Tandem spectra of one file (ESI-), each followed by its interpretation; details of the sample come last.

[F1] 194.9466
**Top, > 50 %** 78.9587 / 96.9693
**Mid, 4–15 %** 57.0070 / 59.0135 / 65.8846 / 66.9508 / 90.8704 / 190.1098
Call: Reads as salt cluster ion (C2H5O6PK-). RT = 412 s Collision energy 35.

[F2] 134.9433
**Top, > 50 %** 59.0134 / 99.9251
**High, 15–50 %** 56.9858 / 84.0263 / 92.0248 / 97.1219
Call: Likely inorganic or metal-containing ion. A better scan would help confirm this. The spectrum may be mixed. RT = 412 s Collision energy 35.

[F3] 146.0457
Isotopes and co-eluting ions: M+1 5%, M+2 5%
**Top, > 50 %** 102.0555 [C4H8NO2- (loss of CO2)] / 128.0348 [C5H6NO3- (loss of H2O)]
**High, 15–50 %** 63.9968 / 95.0789
Call: [M-H]- of C5H9NO4; a weak lead is glutamic acid, NC(CCC(=O)O)C(=O)O or something close to it. Likely class: Carboxylic acids and derivatives. RT = 412 s Collision energy 35.
Structure candidates for C5H9NO4 [M-H]-, most likely first: glutamic acid, NC(CCC(=O)O)C(=O)O (0.32); other (0.68)

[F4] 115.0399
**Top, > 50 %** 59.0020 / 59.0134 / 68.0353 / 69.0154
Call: Tentative composition C5H7O3-. A better scan would help confirm this. Much of the strong signal is not assigned to this ion. The spectrum may be mixed. RT = 413 s Collision energy 35.

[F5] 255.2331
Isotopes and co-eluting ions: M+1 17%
**Top, > 50 %** 59.0135 [C2H3O2-] / 255.2326 [precursor]
**Mid, 4–15 %** 60.0168
**Low, ≤ 4 %** 156.9904
Call: Composition C16H31O2-; not identified further. A better scan would help confirm this. RT = 413 s Collision energy 35.
Structure candidates for C16H32O2 [M-H]-, most likely first: tetradecan-2-yl acetate, CCCCCCCCCCCCC(C)OC(C)=O (0.08); Tetradecyl acetate, CCCCCCCCCCCCCCOC(C)=O (0.06); tetradecan-6-yl acetate, CCCCCCCCC(CCCCC)OC(C)=O (0.05); tetradecan-7-yl acetate, CCCCCCCC(CCCCCC)OC(C)=O (0.05); other (0.76)

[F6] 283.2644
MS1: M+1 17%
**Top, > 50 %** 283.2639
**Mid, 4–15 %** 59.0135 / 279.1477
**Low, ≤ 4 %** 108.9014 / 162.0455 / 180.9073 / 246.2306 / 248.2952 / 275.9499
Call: Composition C18H35O2-; not identified further. RT = 413 s Collision energy 35.

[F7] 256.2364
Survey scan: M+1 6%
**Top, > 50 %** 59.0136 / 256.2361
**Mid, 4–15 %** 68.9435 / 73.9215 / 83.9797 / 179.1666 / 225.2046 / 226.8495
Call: Composition C16H31O2-; not identified further. The selected precursor is its M+1 isotope peak. RT = 414 s Collision energy 35.

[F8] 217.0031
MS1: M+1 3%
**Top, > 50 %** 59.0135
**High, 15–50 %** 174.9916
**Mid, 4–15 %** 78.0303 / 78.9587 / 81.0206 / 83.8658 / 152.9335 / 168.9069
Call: Neutral losses: C2H2O to 174.9916. Ranked ion formulas (unconfirmed): C4H11O6P2- (40% of fragment height). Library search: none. RT = 414 s Collision energy 35.

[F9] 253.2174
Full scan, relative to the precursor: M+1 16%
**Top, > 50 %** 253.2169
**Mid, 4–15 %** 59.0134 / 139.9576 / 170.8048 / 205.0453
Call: Tentative composition C16H29O2-. RT = 415 s Collision energy 35.

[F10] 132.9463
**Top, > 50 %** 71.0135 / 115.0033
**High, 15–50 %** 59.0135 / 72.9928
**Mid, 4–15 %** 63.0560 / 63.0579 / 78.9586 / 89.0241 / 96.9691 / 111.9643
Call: No formula scored well. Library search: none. The spectrum may be mixed. RT = 415 s Collision energy 35.

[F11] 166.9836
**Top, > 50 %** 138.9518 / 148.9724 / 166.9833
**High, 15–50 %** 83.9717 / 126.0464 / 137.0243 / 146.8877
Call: Likely inorganic or metal-containing ion. RT = 415 s Collision energy 35.

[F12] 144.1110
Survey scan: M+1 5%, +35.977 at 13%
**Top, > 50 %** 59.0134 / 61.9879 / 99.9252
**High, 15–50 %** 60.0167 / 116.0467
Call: Tentative composition C8H15O2-. The selected precursor is its M+1 isotope peak. RT = 415 s Collision energy 35.

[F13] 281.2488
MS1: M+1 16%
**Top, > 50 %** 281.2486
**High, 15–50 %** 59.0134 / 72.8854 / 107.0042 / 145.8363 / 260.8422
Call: Tentative composition C18H33O2-. RT = 416 s Collision energy 35.

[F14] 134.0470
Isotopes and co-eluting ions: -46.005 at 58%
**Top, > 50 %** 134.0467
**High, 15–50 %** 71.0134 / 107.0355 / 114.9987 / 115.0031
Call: Composition C5H4N5-; not identified further. RT = 416 s Collision energy 35.

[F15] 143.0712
**Top, > 50 %** 59.0135 [C2H3O2- (loss of C5H8O)]
Call: Ion C7H11O3-, likely [M-H]- of C7H12O3; structure open. A better scan would help confirm this. The spectrum may be mixed. RT = 416 s Collision energy 35.

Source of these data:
Species: Vibrio cholerae
Mass spectrometer: Thermo Fusion Orbitrap
Sample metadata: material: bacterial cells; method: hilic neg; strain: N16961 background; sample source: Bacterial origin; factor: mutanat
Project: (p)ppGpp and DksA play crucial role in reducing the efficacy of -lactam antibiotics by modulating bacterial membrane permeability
